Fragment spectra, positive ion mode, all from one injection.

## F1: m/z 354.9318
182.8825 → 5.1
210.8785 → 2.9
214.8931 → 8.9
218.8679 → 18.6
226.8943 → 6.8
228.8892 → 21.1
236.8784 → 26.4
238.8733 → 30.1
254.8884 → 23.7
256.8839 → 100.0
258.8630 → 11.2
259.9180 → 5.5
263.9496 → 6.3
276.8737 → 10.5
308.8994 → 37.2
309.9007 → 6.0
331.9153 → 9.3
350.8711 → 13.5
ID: Likely inorganic or metal-containing ion. Confidence 0.80. RT 11.8 min.

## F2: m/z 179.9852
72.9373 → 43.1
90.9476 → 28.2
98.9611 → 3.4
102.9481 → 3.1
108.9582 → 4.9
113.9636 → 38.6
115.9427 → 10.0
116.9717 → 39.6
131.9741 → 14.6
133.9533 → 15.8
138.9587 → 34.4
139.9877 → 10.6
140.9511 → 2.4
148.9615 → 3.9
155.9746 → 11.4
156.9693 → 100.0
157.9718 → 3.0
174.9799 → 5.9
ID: Likely iron adduct ion: FeC5H6N3O+. Confidence 0.94. RT 11.8 min.

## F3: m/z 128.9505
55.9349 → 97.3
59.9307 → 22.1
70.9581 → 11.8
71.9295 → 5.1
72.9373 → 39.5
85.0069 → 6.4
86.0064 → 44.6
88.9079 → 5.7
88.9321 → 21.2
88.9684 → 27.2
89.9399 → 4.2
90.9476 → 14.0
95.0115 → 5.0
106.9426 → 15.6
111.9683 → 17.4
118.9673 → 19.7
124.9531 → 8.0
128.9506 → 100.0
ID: Likely inorganic or metal-containing ion. Confidence 0.80. RT 11.8 min.

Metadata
Species: Rattus norvegicus
Acquired on: Q Exactive
Preparation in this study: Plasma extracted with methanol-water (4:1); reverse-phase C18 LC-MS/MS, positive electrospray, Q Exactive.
Latitude and longitude as deposited: 40.10 N, 102.50 W
Treatment: control diet
Extract: methanol-water (4:1)
Strain: Sprague-Dawley
Time: day 60
Method: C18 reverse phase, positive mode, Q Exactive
Material: blood plasma
Light cycle: circadian disruption
Title: ONR Primary - Rat - plasma
Keywords: GNPS, ONR, sleep, metabolomics
